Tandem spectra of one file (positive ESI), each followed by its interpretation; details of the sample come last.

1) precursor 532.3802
Large (over 50%): 532.383 [C28H54NO8+ (precursor)]
Medium (10 to 50%): 515.354 [C28H51O8+ loss of NH3], 233.187 [C16H25O+ (*CCOc1ccc(C(C)(C)CC(C)(C)C)cc1)], 277.214 [C18H29O2+ (*CCOCCOc1ccc(C(C)(C)CC(C)(C)C)cc1)], 89.057, 133.084, 165.090 [C10H13O2+]
Small (up to 10%): 516.355, 403.225, 121.063 [C8H9O+], 147.081 [C10H11O+], 234.199, 321.241, 279.156 [C16H23O4+]
Assignment: [M+NH4]+ of C28H50O8, probably CC(C)(C)CC(C)(C)c1ccc(OCCOCCOCCOCCOCCOCCOCCO)cc1. Likely class: Benzene and substituted derivatives. Confidence 0.73. Observed at 554 s.
Chance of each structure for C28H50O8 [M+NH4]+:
  CC(C)(C)CC(C)(C)c1ccc(OCCOCCOCCOCCOCCOCCOCCO)cc1 73%
  CCCCCC(C)(C)c1ccc(OCCOCCOCCOCCOCCOCCOCCO)cc1 4%
  other 23%

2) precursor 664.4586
Large (over 50%): 664.460 [C34H66NO11+ (precursor)]
Medium (10 to 50%): 233.189 [C16H25O+], 89.059 [C4H9O2+], 133.083, 277.216 [C18H29O2+], 234.196, 177.116, 165.093, 121.064 [C8H9O+]
Small (up to 10%): 259.203 [C18H27O+], 147.081 [C10H11O+], 647.447, 209.116 [C12H17O3+], 131.067
Assignment: Composition C34H66NO11+; not identified further. A better scan would help confirm this. Confidence 0.92. Observed at 554 s.

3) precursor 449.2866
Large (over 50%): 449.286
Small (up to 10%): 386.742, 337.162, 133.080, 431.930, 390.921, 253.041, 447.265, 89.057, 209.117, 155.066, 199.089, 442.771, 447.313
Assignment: Composition C24H42NaO6+; not identified further. Another ion of the same compound would help confirm this. Observed at 557 s.

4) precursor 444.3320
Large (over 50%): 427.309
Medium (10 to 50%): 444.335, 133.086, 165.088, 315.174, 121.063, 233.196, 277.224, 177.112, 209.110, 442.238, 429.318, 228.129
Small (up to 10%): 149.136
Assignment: Composition C24H46NO6+; not identified further. A better scan would help confirm this. Observed at 558 s.

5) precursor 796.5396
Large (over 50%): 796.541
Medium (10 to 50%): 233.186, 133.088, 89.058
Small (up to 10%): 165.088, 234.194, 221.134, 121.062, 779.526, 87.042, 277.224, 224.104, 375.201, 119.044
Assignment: Ion formula probably C40H78NO14+. A better scan would help confirm this. Observed at 559 s.

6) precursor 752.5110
Large (over 50%): 752.514 [C38H74NO13+ (precursor)]
Small (up to 10%): 233.191 [C16H25O+], 735.482 [C38H71O13+ loss of NH3], 277.213 [C18H29O2+], 89.058, 133.084 [C6H13O3+], 177.111 [C8H17O4+], 736.485, 623.355, 321.243 [C20H33O3+], 737.521, 121.063 [C8H9O+], 135.096, 165.084
Assignment: Ion formula probably C38H74NO13+. A better scan would help confirm this. Confidence 0.80. Observed at 560 s.

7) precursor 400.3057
Large (over 50%): 271.154 [C14H23O5+]
Medium (10 to 50%): 383.279 [C22H39O5+ loss of NH3], 272.154, 121.064 [C8H9O+], 384.283, 349.146
Small (up to 10%): 227.131, 163.112 [C11H15O+], 87.045, 147.082, 165.087, 177.113, 189.038, 123.072
Assignment: Composition C22H42NO5+; not identified further. A better scan would help confirm this. Confidence 0.90. Observed at 563 s.

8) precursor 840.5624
Large (over 50%): 840.568 [C42H82NO15+ (precursor)]
Medium (10 to 50%): 233.192, 133.085 [C6H13O3+]
Small (up to 10%): 278.213 [C17H28NO2+], 234.192, 177.115, 479.244 [C22H39O11+], 121.063 [C8H9O+], 277.225, 297.093 [C14H17O7+], 432.079, 227.953, 308.106 [C22H14NO+], 231.163
Assignment: Ion formula probably C42H82NO15+. A better scan would help confirm this. Confidence 0.79. Observed at 566 s.
Chance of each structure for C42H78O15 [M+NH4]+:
  Triton X-100.14, CC(C)(C)CC(C)(C)c1ccc(OCCOCCOCCOCCOCCOCCOCCOCCOCCOCCOCCOCCOCCOCCO)cc1 11%
  CCCCCCCCc1ccc(OCCOCCOCCOCCOCCOCCOCCOCCOCCOCCOCCOCCOCCOCCO)cc1 8%
  other 81%

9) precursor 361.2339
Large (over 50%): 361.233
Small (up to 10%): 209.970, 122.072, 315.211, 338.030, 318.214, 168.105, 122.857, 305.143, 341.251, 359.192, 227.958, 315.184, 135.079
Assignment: Ion formula probably C20H34NaO4+. Another ion of the same compound would help confirm this. Observed at 569 s.

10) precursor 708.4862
Large (over 50%): 708.488 [C36H70NO12+ (precursor)]
Medium (10 to 50%): 691.458 [C36H67O12+ loss of NH3], 233.189 [C16H25O+], 89.057
Small (up to 10%): 133.085 [C6H13O3+], 277.214 [C18H29O2+], 692.475, 165.091 [C10H13O2+], 177.111 [C8H17O4+], 609.259, 121.062, 608.269, 149.099, 278.224
Assignment: Ion C36H70NO12+, likely [M+NH4]+ of C36H66O12; structure open. A better scan would help confirm this. Confidence 0.89. Observed at 581 s.
Chance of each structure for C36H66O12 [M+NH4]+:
  Octoxynol-11, CC(C)(C)CC(C)(C)c1ccc(OCCOCCOCCOCCOCCOCCOCCOCCOCCOCCOCCO)cc1 25%
  CCCCCCCCc1ccc(OCCOCCOCCOCCOCCOCCOCCOCCOCCOCCOCCO)cc1 24%
  other 51%

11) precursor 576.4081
Large (over 50%): 576.408 [C30H58NO9+ (precursor)]
Medium (10 to 50%): 559.378 [C30H55O9+ loss of NH3], 277.214 [C18H29O2+ (*CCOCCOc1ccc(C(C)(C)CC(C)(C)C)cc1)]
Small (up to 10%): 233.190 [C16H25O+ (*CCOc1ccc(C(C)(C)CC(C)(C)C)cc1)], 133.084, 560.387, 447.254 [C22H39O9+ (*c1ccc(OCCOCCOCCOCCOCCOCCOCCOCCO)cc1)], 121.063 [C8H9O+], 209.113, 89.056, 165.093, 278.219, 234.192, 171.062
Assignment: [M+NH4]+ of C30H54O9, probably Anapoe-X-114, CC(C)(C)CC(C)(C)c1ccc(OCCOCCOCCOCCOCCOCCOCCOCCO)cc1. Likely class: Benzene and substituted derivatives. Confidence 0.73. Observed at 584 s.
Chance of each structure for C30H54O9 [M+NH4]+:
  Anapoe-X-114, CC(C)(C)CC(C)(C)c1ccc(OCCOCCOCCOCCOCCOCCOCCOCCO)cc1 73%
  CCCCCCCCc1ccc(OCCOCCOCCOCCOCCOCCOCCOCCO)cc1 4%
  other 23%

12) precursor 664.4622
Large (over 50%): 664.465 [C34H66NO11+ (precursor)]
Medium (10 to 50%): 233.191 [C16H25O+], 647.437 [C34H63O11+ loss of NH3], 133.086 [C6H13O3+], 277.217 [C18H29O2+], 648.439, 89.060 [C4H9O2+]
Small (up to 10%): 234.190, 177.112 [C8H17O4+], 121.060, 163.112 [C11H15O+], 87.045 [C4H7O2+], 165.083, 113.133 [C8H17+]
Assignment: [M+NH4]+ of C34H62O11; best candidate, uncertain: Oxtoxynol-10, CC(C)(C)CC(C)(C)c1ccc(OCCOCCOCCOCCOCCOCCOCCOCCOCCOCCO)cc1. Likely class: Benzene and substituted derivatives. Confidence 0.54. Observed at 588 s.
Chance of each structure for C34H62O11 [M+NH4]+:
  Oxtoxynol-10, CC(C)(C)CC(C)(C)c1ccc(OCCOCCOCCOCCOCCOCCOCCOCCOCCOCCO)cc1 54%
  CCCCCCCCc1ccc(OCCOCCOCCOCCOCCOCCOCCOCCOCCOCCO)cc1 10%
  CCCCCC(C)(C)c1ccc(OCCOCCOCCOCCOCCOCCOCCOCCOCCOCCO)cc1 4%
  other 32%

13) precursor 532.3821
Large (over 50%): 532.383 [C28H54NO8+ (precursor)]
Medium (10 to 50%): 515.355 [C28H51O8+ loss of NH3], 133.084
Small (up to 10%): 233.191 [C16H25O+ (*CCOc1ccc(C(C)(C)CC(C)(C)C)cc1)], 277.216 [C18H29O2+ (*CCOCCOc1ccc(C(C)(C)CC(C)(C)C)cc1)], 403.233 [C20H35O8+ (*c1ccc(OCCOCCOCCOCCOCCOCCOCCO)cc1)], 516.362, 89.060, 121.064 [C8H9O+], 177.114, 404.235, 147.083, 165.091 [C10H13O2+], 221.140
Assignment: [M+NH4]+ of C28H50O8, probably CC(C)(C)CC(C)(C)c1ccc(OCCOCCOCCOCCOCCOCCOCCO)cc1. Likely class: Benzene and substituted derivatives. Confidence 0.74. Observed at 589 s.
Chance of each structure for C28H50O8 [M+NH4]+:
  CC(C)(C)CC(C)(C)c1ccc(OCCOCCOCCOCCOCCOCCOCCO)cc1 74%
  CCCCCC(C)(C)c1ccc(OCCOCCOCCOCCOCCOCCOCCO)cc1 4%
  other 22%

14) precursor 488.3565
Large (over 50%): 488.358 [C26H50NO7+ (precursor)], 471.331 [C26H47O7+ loss of NH3]
Medium (10 to 50%): 359.203 [C18H31O7+], 233.192, 472.335, 121.064 [C8H9O+], 133.086, 89.060, 486.271
Small (up to 10%): 147.079 [C10H11O+], 277.209, 122.067, 150.066, 473.342
Assignment: Ion C26H50NO7+, likely [M+NH4]+ of C26H46O7; structure open. Likely class: Benzene and substituted derivatives. A better scan would help confirm this. Confidence 0.92. Observed at 590 s.
Chance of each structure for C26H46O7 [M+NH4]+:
  CC(C)(C)CC(C)(C)c1ccc(OCCOCCOCCOCCOCCOCCO)cc1 47%
  other 53%

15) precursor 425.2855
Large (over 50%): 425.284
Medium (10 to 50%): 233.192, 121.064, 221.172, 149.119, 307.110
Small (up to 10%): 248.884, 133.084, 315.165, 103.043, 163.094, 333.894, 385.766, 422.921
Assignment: Composition C22H42NaO6+; not identified further. Another ion of the same compound would help confirm this. Observed at 590 s.

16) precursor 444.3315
Large (over 50%): 427.307 [C24H43O6+ loss of NH3], 315.184
Medium (10 to 50%): 233.188 [C16H25O+], 89.059, 444.329 [C24H46NO6+ (precursor)], 165.097, 121.063 [C8H9O+], 277.221, 177.116, 316.165, 133.089, 315.150
Small (up to 10%): 199.130 [C11H19O3+], 234.191
Assignment: Composition C24H46NO6+; not identified further. A better scan would help confirm this. Confidence 0.91. Observed at 591 s.
Chance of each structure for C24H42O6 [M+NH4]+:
  CCCCCC(C)(C)c1ccc(OCCOCCOCCOCCOCCO)cc1 11%
  CCCCCCCCc1ccc(OCCOCCOCCOCCOCCO)cc1 5%
  CC(C)CCCCCc1ccc(OCCOCCOCCOCCOCCO)cc1 3%
  CCCCCCCCCCc1ccc(OC(O)COCCOCCOCCO)cc1 3%
  other 78%

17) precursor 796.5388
Large (over 50%): 796.542 [C40H78NO14+ (precursor)]
Medium (10 to 50%): 233.190 [C16H25O+], 277.222, 278.226, 133.083, 780.516
Small (up to 10%): 209.114, 163.077, 163.112 [C11H15O+], 779.507 [C40H75O14+ loss of NH3], 259.158, 147.087, 398.992, 166.100
Assignment: Ion formula probably C40H78NO14+. A better scan would help confirm this. Confidence 0.81. Observed at 591 s.
Chance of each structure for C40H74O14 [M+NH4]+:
  CCCCCCCCc1ccc(OCCOCCOCCOCCOCCOCCOCCOCCOCCOCCOCCOCCOCCO)cc1 10%
  Triton X-100.13, CC(C)(C)CC(C)(C)c1ccc(OCCOCCOCCOCCOCCOCCOCCOCCOCCOCCOCCOCCOCCO)cc1 7%
  other 83%

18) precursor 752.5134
Large (over 50%): 752.517 [C38H74NO13+ (precursor)]
Small (up to 10%): 735.488 [C38H71O13+ loss of NH3], 89.059 [C4H9O2+], 277.215 [C18H29O2+], 133.082, 233.194, 121.065 [C8H9O+], 736.493, 177.116, 165.092 [C10H13O2+], 221.138 [C10H21O5+], 234.197, 87.040, 134.083
Assignment: Ion formula probably C38H74NO13+. Confidence 0.80. Observed at 592 s.
Chance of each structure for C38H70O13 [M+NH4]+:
  CCCCCCCCc1ccc(OCCOCCOCCOCCOCCOCCOCCOCCOCCOCCOCCOCCO)cc1 7%
  CC(C)(C)CC(C)(C)c1ccc(OCCOCCOCCOCCOCCOCCOCCOCCOCCOCCOCCOCCO)cc1 5%
  other 88%

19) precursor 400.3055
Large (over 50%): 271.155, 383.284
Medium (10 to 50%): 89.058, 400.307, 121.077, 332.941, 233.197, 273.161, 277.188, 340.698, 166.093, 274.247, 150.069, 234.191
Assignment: Ion formula probably C22H42NO5+. Observed at 594 s.

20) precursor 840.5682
Large (over 50%): 840.570 [C42H82NO15+ (precursor)]
Medium (10 to 50%): 277.213 [C18H29O2+], 233.188 [C16H25O+], 823.555, 89.058 [C4H9O2+], 133.088, 824.540 [C41H78NO15+ loss of CH4]
Small (up to 10%): 714.499 [C35H72NO13+], 823.441, 826.531, 365.263, 121.100 [C9H13+], 720.436, 803.014
Assignment: Ion formula probably C42H82NO15+. This spectrum alone may not be enough to confirm it. Confidence 0.66. Observed at 605 s.

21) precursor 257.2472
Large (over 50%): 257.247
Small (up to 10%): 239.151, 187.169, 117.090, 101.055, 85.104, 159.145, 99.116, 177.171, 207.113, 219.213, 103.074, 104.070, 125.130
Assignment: Ion formula probably C16H33O2+. Observed at 608 s.

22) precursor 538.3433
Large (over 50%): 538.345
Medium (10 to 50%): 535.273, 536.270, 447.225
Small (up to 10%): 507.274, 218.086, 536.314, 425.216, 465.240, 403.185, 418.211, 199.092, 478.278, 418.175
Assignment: Likely siloxane background ion. A better scan would help confirm this. Confidence 0.93. Observed at 611 s.

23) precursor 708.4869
Large (over 50%): 708.489 [C36H70NO12+ (precursor)]
Medium (10 to 50%): 691.458 [C36H67O12+ loss of NH3]
Small (up to 10%): 233.191 [C16H25O+], 133.085 [C6H13O3+], 277.215 [C18H29O2+], 692.465, 89.058, 165.093, 147.082, 211.129, 177.132, 131.070 [C6H11O3+], 318.827, 247.209
Assignment: Ion C36H70NO12+, likely [M+NH4]+ of C36H66O12; structure open. A better scan would help confirm this. Confidence 0.89. Observed at 615 s.
Chance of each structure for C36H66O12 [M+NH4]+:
  Octoxynol-11, CC(C)(C)CC(C)(C)c1ccc(OCCOCCOCCOCCOCCOCCOCCOCCOCCOCCOCCO)cc1 20%
  CCCCCCCCc1ccc(OCCOCCOCCOCCOCCOCCOCCOCCOCCOCCOCCO)cc1 12%
  other 68%

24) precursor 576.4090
Large (over 50%): 576.409 [C30H58NO9+ (precursor)]
Medium (10 to 50%): 559.382 [C30H55O9+ loss of NH3], 133.085 [C6H13O3+ (*CCOCCOCCO)]
Small (up to 10%): 233.187 [C16H25O+ (*CCOc1ccc(C(C)(C)CC(C)(C)C)cc1)], 277.215 [C18H29O2+ (*CCOCCOc1ccc(C(C)(C)CC(C)(C)C)cc1)], 560.382, 89.059 [C4H9O2+ (*CCOCCO)], 177.111 [C8H17O4+ (*CCOCCOCCOCCO)], 147.078, 165.090 [C10H13O2+], 121.066, 278.219, 561.384, 149.095 [C10H13O+]
Assignment: [M+NH4]+ of C30H54O9, probably Anapoe-X-114, CC(C)(C)CC(C)(C)c1ccc(OCCOCCOCCOCCOCCOCCOCCOCCO)cc1. Likely class: Benzene and substituted derivatives. Confidence 0.74. Observed at 618 s.
Chance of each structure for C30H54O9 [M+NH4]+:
  Anapoe-X-114, CC(C)(C)CC(C)(C)c1ccc(OCCOCCOCCOCCOCCOCCOCCOCCO)cc1 74%
  CCCCCCCCc1ccc(OCCOCCOCCOCCOCCOCCOCCOCCO)cc1 4%
  other 22%

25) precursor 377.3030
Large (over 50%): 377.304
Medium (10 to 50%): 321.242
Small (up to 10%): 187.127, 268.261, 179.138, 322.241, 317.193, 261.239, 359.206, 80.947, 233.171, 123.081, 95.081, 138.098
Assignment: Composition C24H41O3+; not identified further. A better scan would help confirm this. Observed at 618 s.

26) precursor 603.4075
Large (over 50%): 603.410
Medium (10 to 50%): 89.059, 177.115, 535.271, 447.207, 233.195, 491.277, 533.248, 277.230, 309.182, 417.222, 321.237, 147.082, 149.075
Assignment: Ion formula probably C32H59O10+. A better scan would help confirm this. Some main peaks are unassigned, so the spectrum may be mixed. Observed at 618 s.

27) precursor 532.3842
Large (over 50%): 532.384
Medium (10 to 50%): 515.359 [C28H51O8+ loss of NH3], 516.358
Small (up to 10%): 233.192, 133.085, 165.091 [C10H13O2+], 89.058, 277.217 [C18H29O2+ (*CCOCCOc1ccc(C(C)(C)CC(C)(C)C)cc1)], 403.230 [C20H35O8+ (*c1ccc(OCCOCCOCCOCCOCCOCCOCCO)cc1)], 121.065 [C8H9O+], 177.112, 517.362, 321.239, 404.237
Assignment: [M+NH4]+ of C28H50O8, probably CC(C)(C)CC(C)(C)c1ccc(OCCOCCOCCOCCOCCOCCOCCO)cc1. Likely class: Benzene and substituted derivatives. Confidence 0.75. Observed at 620 s.
Chance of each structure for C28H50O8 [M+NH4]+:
  CC(C)(C)CC(C)(C)c1ccc(OCCOCCOCCOCCOCCOCCOCCO)cc1 75%
  CCCCCC(C)(C)c1ccc(OCCOCCOCCOCCOCCOCCOCCO)cc1 4%
  other 21%

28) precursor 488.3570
Large (over 50%): 488.357 [C26H50NO7+ (precursor)], 471.331 [C26H47O7+ loss of NH3]
Medium (10 to 50%): 359.206 [C18H31O7+ (*c1ccc(OCCOCCOCCOCCOCCOCCO)cc1)], 133.086, 89.061, 121.064 [C8H9O+], 277.216, 233.195, 472.337
Small (up to 10%): 209.118, 149.092, 165.087, 148.085, 234.191
Assignment: [M+NH4]+ of C26H46O7, probably CC(C)(C)CC(C)(C)c1ccc(OCCOCCOCCOCCOCCOCCO)cc1. Likely class: Benzene and substituted derivatives. Confidence 0.75. Observed at 621 s.
Chance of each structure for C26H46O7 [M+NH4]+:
  CC(C)(C)CC(C)(C)c1ccc(OCCOCCOCCOCCOCCOCCO)cc1 75%
  other 25%

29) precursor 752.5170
Large (over 50%): 752.515 [C38H74NO13+ (precursor)]
Medium (10 to 50%): 233.192, 735.492 [C38H71O13+ loss of NH3], 277.216 [C18H29O2+], 89.058, 133.084 [C6H13O3+]
Small (up to 10%): 131.070 [C6H11O3+], 121.063 [C8H9O+], 736.489, 685.374, 165.094, 177.119, 234.197, 271.148 [C21H19+]
Assignment: Ion formula probably C38H74NO13+. Confidence 0.67. Observed at 624 s.

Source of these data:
Source: Citrus sinensis
MS platform: maXis 4G
Study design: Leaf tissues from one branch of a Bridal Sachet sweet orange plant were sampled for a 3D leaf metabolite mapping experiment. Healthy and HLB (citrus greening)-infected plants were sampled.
Extract: ethanol (100%)
Material: leaf
Data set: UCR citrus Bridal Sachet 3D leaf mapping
